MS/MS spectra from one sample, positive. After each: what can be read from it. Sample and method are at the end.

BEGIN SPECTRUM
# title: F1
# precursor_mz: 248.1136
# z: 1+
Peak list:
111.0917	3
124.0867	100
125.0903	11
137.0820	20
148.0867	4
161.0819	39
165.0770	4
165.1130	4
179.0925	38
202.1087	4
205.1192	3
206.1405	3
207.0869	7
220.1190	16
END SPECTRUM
Tentative composition C11H14N5O2+. Confidence 0.61. Eluted at 625 s.
Peak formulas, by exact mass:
- 124.0867: C6H10N3+
- 137.0820: C6H9N4+
- 148.0867: C8H10N3+
- 161.0819: C8H9N4+ (C3H5NO2 lost)
- 165.0770: C7H9N4O+ (C4H5NO lost)
- 179.0925: C8H11N4O+ (C3H3NO lost)
- 202.1087: C10H12N5+ (CH2O2 lost)
- 207.0869: C9H11N4O2+ (C2H3N lost)
- 220.1190: C10H14N5O+ (CO lost)

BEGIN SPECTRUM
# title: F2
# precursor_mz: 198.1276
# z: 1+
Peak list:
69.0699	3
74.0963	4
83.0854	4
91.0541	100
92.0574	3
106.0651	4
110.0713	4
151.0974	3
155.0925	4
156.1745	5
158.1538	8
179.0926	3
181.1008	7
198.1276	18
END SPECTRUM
Composition C14H16N+; not identified further. A better scan would help confirm this. Confidence 0.98. Eluted at 720 s.
Peak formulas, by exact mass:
- 83.0854: C6H11+
- 91.0541: C7H7+
- 106.0651: C7H8N+ (C7H8 lost)
- 181.1008: C14H13+ (NH3 lost)
- 198.1276: C14H16N+ precursor

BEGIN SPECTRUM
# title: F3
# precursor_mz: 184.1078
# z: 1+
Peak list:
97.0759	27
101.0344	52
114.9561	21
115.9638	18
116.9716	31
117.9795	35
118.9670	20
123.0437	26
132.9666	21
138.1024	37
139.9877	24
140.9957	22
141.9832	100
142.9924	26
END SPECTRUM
Tentative composition C8H14N3O2+. This ion alone may not settle the call. Much of the strong signal is not assigned to this ion. Eluted at 666 s.

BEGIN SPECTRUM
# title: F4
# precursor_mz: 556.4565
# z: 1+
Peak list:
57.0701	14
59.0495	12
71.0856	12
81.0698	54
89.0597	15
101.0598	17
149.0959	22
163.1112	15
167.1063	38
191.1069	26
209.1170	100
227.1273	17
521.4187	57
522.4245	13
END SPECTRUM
C32H62NO6+; most likely C32H58O6 as [M+NH4]+. No structure assigned. Confidence 0.82. Eluted at 593 s.
Peak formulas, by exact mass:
- 57.0701: C4H9+
- 59.0495: C3H7O+
- 71.0856: C5H11+
- 81.0698: C6H9+
- 101.0598: C5H9O2+
- 149.0959: C10H13O+
- 163.1112: C11H15O+
- 167.1063: C10H15O2+
- 191.1069: C12H15O2+
- 209.1170: C12H17O3+
- 227.1273: C12H19O4+
- 521.4187: C32H57O5+ (H2O + NH3 lost)

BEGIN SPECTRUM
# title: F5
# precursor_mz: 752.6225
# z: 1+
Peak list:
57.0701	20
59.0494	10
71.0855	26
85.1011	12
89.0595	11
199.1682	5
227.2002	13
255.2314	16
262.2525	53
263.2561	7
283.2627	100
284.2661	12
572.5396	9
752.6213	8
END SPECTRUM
Small ions: 89.0595 C4H9O2+, 85.1011 C6H13+, 71.0855 C5H11+, 59.0494 C3H7O+, 57.0701 C4H9+. Tentative formulas, best first: C41H86NO10+ 0.14. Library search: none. Eluted at 634 s.

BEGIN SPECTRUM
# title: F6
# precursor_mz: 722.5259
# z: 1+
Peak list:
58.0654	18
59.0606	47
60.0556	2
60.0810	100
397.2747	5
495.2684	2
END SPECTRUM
Small ions: 60.0810 C3H10N+, 59.0606 C2H7N2+, 58.0654 C3H8N+. Formula: undetermined. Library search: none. Eluted at 676 s.

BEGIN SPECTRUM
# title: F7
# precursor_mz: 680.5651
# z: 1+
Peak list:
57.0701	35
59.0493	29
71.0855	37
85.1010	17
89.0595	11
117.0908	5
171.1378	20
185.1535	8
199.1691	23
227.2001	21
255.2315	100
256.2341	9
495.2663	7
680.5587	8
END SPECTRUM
Small ions: 171.1378 C10H19O2+, 117.0908 C6H13O2+, 89.0595 C4H9O2+, 85.1010 C6H13+, 71.0855 C5H11+, 59.0493 C3H7O+, 57.0701 C4H9+. Tentative formulas, best first: C37H78NO9+ 0.21. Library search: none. Eluted at 609 s.

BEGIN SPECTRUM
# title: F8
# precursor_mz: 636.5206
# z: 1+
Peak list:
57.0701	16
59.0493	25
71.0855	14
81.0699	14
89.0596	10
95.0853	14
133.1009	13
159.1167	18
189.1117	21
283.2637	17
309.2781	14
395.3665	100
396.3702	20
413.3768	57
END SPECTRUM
Tentative composition C38H70NO6+. Confidence 0.54. Eluted at 585 s.
Peak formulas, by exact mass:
- 57.0701: C4H9+
- 59.0493: C3H7O+
- 71.0855: C5H11+
- 81.0699: C6H9+
- 95.0853: C7H11+
- 133.1009: C10H13+
- 159.1167: C12H15+
- 189.1117: C9H17O4+
- 283.2637: C18H35O2+
- 309.2781: C20H37O2+
- 413.3768: C29H49O+

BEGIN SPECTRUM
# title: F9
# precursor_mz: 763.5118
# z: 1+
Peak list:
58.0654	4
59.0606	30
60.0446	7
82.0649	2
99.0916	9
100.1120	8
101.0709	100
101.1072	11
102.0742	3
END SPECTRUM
Small ions: 101.1072 C5H13N2+, 101.0709 C4H9N2O+, 100.1120 C6H14N+, 99.0916 C5H11N2+, 60.0446 C2H6NO+, 59.0606 C2H7N2+. Formula: undetermined. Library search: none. Eluted at 675 s.

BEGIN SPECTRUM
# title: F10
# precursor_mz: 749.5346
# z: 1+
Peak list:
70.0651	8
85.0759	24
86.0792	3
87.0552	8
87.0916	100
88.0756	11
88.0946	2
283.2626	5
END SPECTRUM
Small ions: 88.0756 C4H10NO+, 87.0916 C4H11N2+, 87.0552 C3H7N2O+, 85.0759 C4H9N2+, 70.0651 C4H8N+. Formula: undetermined. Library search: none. Eluted at 674 s.

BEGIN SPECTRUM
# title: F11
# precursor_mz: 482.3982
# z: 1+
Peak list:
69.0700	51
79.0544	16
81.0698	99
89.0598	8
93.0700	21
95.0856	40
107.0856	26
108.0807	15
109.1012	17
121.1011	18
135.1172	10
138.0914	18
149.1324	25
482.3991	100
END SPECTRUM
Tentative formulas, best first: C32H52NO2+ 0.90. If C32H52NO2+: fragment formulas: 149.1324 C11H17+, 138.0914 C8H12NO+, 135.1172 C10H15+, 121.1011 C9H13+, 109.1012 C8H13+, 108.0807 C7H10N+, 107.0856 C8H11+, 95.0856 C7H11+, 93.0700 C7H9+, 81.0698 C6H9+, 79.0544 C6H7+, 69.0700 C5H9+. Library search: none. Eluted at 700 s.

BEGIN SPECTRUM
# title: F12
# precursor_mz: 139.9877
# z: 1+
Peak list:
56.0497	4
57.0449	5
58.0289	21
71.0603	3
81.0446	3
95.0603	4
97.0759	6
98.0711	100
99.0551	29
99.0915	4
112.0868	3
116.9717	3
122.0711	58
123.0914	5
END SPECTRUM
Formula: undetermined. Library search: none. Eluted at 627 s.

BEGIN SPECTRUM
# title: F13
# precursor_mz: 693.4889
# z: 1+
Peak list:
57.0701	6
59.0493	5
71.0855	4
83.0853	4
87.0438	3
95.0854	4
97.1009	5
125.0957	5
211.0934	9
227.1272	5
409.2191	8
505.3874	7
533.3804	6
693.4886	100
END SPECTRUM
Tentative composition C38H70NaO9+. Eluted at 575 s.
Peak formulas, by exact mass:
- 57.0701: C4H9+
- 59.0493: C3H7O+
- 71.0855: C5H11+
- 83.0853: C6H11+
- 87.0438: C4H7O2+
- 95.0854: C7H11+
- 97.1009: C7H13+
- 125.0957: C8H13O+
- 211.0934: C9H16NaO4+
- 227.1272: C12H19O4+
- 409.2191: C20H34NaO7+
- 505.3874: C31H53O5+
- 533.3804: C30H54NaO6+
- 693.4886: C38H70NaO9+ precursor

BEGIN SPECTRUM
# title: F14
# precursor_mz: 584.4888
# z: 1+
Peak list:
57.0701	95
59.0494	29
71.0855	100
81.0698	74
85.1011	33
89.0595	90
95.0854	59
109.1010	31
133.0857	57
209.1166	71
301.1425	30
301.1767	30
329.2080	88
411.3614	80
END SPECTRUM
Small ions: 133.0857 C6H13O3+, 109.1010 C8H13+, 95.0854 C7H11+, 89.0595 C4H9O2+, 85.1011 C6H13+, 81.0698 C6H9+, 71.0855 C5H11+, 59.0494 C3H7O+, 57.0701 C4H9+. Formula: undetermined. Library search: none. Eluted at 596 s.

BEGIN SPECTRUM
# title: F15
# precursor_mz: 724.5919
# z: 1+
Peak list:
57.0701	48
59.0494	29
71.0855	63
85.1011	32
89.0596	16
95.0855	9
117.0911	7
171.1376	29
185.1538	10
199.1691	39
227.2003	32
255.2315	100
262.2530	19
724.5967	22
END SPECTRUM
Small ions: 171.1376 C10H19O2+, 117.0911 C6H13O2+, 95.0855 C7H11+, 89.0596 C4H9O2+, 85.1011 C6H13+, 71.0855 C5H11+, 59.0494 C3H7O+, 57.0701 C4H9+. Tentative formulas, best first: C39H82NO10+ 0.43. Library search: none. Eluted at 607 s.

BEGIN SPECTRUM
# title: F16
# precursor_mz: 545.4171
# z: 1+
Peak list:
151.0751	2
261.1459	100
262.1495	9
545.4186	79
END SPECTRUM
Tentative composition C32H58NaO5+. Confidence 0.80. Eluted at 588 s.
Peak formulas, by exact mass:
- 261.1459: C14H22NaO3+
- 545.4186: C32H58NaO5+ precursor

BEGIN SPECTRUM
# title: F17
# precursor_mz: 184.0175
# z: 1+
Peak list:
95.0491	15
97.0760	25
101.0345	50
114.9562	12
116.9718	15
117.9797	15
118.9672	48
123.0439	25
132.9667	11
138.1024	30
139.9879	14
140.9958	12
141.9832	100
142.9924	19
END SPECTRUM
Small ions: 123.0439 C7H7O2+, 95.0491 C6H7O+. Formula: undetermined. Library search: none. Eluted at 699 s.

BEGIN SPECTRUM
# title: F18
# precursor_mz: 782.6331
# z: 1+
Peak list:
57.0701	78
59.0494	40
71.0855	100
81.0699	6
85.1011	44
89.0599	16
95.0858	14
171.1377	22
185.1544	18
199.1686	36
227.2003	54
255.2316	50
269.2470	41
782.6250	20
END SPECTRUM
Small ions: 171.1377 C10H19O2+, 95.0858 C7H11+, 89.0599 C4H9O2+, 85.1011 C6H13+, 81.0699 C6H9+, 71.0855 C5H11+, 59.0494 C3H7O+, 57.0701 C4H9+. Formula: undetermined. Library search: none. Eluted at 618 s.

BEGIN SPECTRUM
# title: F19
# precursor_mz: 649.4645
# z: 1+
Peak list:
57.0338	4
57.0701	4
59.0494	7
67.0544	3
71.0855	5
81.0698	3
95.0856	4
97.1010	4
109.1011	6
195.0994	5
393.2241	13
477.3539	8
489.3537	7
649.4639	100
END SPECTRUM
Small ions: 109.1011 C8H13+, 97.1010 C7H13+, 95.0856 C7H11+, 81.0698 C6H9+, 71.0855 C5H11+, 67.0544 C5H7+, 59.0494 C3H7O+, 57.0701 C4H9+, 57.0338 C3H5O+. Formula: undetermined. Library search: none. Eluted at 574 s.

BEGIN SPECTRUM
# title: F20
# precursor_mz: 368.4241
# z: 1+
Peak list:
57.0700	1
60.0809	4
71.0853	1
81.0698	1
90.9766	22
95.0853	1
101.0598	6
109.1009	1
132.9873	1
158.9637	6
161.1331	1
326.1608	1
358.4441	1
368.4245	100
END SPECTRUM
Small ions: 101.0598 C5H9O2+, 95.0853 C7H11+, 60.0809 C3H10N+, 57.0700 C4H9+. Formula: undetermined. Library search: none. Eluted at 668 s.

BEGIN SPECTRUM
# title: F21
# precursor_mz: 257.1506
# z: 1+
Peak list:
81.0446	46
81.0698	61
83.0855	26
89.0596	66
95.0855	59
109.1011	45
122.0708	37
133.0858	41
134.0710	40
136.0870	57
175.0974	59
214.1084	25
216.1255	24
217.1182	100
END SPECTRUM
Composition C13H17N6+; not identified further. This ion alone may not settle the call. Confidence 0.91. Eluted at 629 s.
Peak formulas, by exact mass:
- 81.0446: C4H5N2+
- 81.0698: C6H9+
- 83.0855: C6H11+
- 95.0855: C7H11+
- 109.1011: C8H13+
- 122.0708: C6H8N3+
- 134.0710: C7H8N3+
- 136.0870: C7H10N3+
- 175.0974: C9H11N4+ (C4H6N2 lost)
- 214.1084: C11H12N5+ (C2H5N lost)

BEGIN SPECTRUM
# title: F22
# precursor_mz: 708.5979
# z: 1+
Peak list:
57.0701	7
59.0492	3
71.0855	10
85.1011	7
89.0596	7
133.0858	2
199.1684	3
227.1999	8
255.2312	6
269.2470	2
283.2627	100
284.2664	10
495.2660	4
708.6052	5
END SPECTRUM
Tentative formulas, best first: C39H82NO9+ 0.76. If C39H82NO9+: main product ions: 283.2627 C18H35O2+, 255.2312 C16H31O2+, 227.1999 C14H27O2+, 85.1011 C6H13+, 71.0855 C5H11+, 57.0701 C4H9+. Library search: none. Eluted at 637 s.

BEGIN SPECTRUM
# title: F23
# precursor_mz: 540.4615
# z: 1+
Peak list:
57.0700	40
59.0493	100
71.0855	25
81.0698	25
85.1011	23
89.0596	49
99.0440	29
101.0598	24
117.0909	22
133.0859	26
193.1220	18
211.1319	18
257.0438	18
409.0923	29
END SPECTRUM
Tentative composition C32H62NO5+. This ion alone may not settle the call. Confidence 0.50. Eluted at 582 s.
Peak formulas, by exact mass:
- 57.0700: C4H9+
- 59.0493: C3H7O+
- 71.0855: C5H11+
- 81.0698: C6H9+
- 85.1011: C6H13+
- 99.0440: C5H7O2+
- 101.0598: C5H9O2+
- 117.0909: C6H13O2+
- 193.1220: C12H17O2+
- 211.1319: C12H19O3+

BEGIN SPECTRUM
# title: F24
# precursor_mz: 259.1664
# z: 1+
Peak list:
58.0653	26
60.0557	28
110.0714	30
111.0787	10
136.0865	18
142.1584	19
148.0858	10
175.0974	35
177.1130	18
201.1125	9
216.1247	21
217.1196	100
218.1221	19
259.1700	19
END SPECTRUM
Tentative composition C13H19N6+. This ion alone may not settle the call. Confidence 0.78. Eluted at 706 s.
Peak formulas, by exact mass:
- 58.0653: C3H8N+
- 110.0714: C5H8N3+
- 136.0865: C7H10N3+
- 148.0858: C8H10N3+
- 175.0974: C9H11N4+ (C4H8N2 lost)
- 201.1125: C11H13N4+ (C2H6N2 lost)
- 216.1247: C11H14N5+ (C2H5N lost)
- 217.1196: C10H13N6+ (C3H6 lost)

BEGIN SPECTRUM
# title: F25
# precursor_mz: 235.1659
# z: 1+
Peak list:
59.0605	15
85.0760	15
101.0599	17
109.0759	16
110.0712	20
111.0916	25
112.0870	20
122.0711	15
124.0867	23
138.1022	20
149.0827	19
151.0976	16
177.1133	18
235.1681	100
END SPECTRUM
Small ions: 151.0976 C7H11N4+, 138.1022 C7H12N3+, 124.0867 C6H10N3+, 122.0711 C6H8N3+, 112.0870 C5H10N3+, 110.0712 C5H8N3+, 101.0599 C5H9O2+, 85.0760 C4H9N2+, 59.0605 C2H7N2+. Tentative formulas, best first: C11H19N6+ 0.50. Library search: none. Eluted at 625 s.

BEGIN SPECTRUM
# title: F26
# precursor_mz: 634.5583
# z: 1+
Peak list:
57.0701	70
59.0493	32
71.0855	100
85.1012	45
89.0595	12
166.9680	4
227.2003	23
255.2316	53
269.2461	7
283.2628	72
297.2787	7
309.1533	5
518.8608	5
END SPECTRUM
Small ions: 89.0595 C4H9O2+, 85.1012 C6H13+, 71.0855 C5H11+, 59.0493 C3H7O+, 57.0701 C4H9+. Tentative formulas, best first: C40H76NO2S+ 0.09. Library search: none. Eluted at 668 s.

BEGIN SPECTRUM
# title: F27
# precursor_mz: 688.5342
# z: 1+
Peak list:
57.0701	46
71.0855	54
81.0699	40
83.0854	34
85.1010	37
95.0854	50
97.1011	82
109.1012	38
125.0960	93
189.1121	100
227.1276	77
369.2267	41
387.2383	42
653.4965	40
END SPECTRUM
Tentative composition C38H74NO9+. Eluted at 576 s.
Peak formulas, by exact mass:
- 57.0701: C4H9+
- 71.0855: C5H11+
- 81.0699: C6H9+
- 83.0854: C6H11+
- 85.1010: C6H13+
- 95.0854: C7H11+
- 97.1011: C7H13+
- 109.1012: C8H13+
- 125.0960: C8H13O+
- 189.1121: C9H17O4+
- 227.1276: C12H19O4+
- 369.2267: C20H33O6+
- 387.2383: C20H35O7+
- 653.4965: C38H69O8+ (H2O + NH3 lost)

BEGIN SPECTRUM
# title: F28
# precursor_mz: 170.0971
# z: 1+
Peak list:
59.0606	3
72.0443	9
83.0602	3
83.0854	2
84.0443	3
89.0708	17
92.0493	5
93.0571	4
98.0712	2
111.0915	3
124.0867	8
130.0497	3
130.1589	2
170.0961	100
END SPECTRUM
Losses from the precursor: C6H6 to 92.0493. Small ions: 92.0493 C6H6N+. Formula: undetermined. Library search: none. Eluted at 695 s.

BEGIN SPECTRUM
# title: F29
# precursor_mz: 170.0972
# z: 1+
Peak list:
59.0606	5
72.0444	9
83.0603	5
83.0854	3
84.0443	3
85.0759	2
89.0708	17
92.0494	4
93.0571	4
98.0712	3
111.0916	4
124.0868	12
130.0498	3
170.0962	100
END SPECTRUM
Losses from the precursor: C6H6 to 92.0494. Small ions: 92.0494 C6H6N+. Formula: undetermined. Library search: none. Eluted at 651 s.

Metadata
Source given for the study: built environment
Instrument: Q Exactive
Study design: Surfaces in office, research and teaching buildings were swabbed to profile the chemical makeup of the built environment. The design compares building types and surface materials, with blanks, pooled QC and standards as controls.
Sample metadata: material: metal surface swab; surface location: building_door_handle; method: C18 positive ESI Q Exactive Plus; extract: 50% ethanol; setting: office building
Project: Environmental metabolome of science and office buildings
Tags: built environment
